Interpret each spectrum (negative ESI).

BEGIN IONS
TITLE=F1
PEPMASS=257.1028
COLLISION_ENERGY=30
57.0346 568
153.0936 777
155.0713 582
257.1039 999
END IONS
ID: Best ion formula, uncertain: C12H17O6-. Confidence 0.85. The spectrum may be mixed. Elutes at 8.7 min.
Ranked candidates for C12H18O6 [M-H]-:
  2,7-diacetyloctanedioic acid, CC(=O)C(CCCCC(C(C)=O)C(=O)O)C(=O)O, p=0.04
  2,6-diacetyl-3-methylheptanedioic acid, CC(=O)C(CCC(C)C(C(C)=O)C(=O)O)C(=O)O, p=0.04
  CC=COC(=O)CC(C(=O)O)C(=O)OC(C)(C)C, p=0.03
  not listed, p=0.89
Annotated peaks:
  57.0346 = C3H5O-
  155.0713 = C8H11O3-
  257.1039 = C12H17O6- (precursor)

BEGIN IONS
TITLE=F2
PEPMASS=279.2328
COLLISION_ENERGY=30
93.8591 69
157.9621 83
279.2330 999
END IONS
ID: The ion is C18H31O2-. May be an in-source fragment. Elutes at 8.7 min.

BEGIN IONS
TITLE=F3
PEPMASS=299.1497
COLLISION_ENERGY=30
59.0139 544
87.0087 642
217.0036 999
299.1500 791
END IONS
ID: Best ion formula, uncertain: C15H23O6-. This scan alone may not settle the call. Confidence 0.89. The spectrum may be mixed. Elutes at 8.7 min.
Annotated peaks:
  59.0139 = C2H3O2-
  87.0087 = C3H3O3-
  299.1500 = C15H23O6- (precursor)

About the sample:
Organism or sample type: Caenorhabditis elegans
Acquired on: Thermo Orbitrap ID-X Tribrid
This injection: material: whole worms (day 1 adults); method: negative mode lipidomics, C18; time: day 1 adult; medium: NGM plates with OP50, 51 mM NaCl; genotype: osm-8(dr170) mutant; chromatography: Reversed phase; Thermo Accucore Vanquish C18+ UHPLC (100 x 2.1mm, 1.5um)
Study: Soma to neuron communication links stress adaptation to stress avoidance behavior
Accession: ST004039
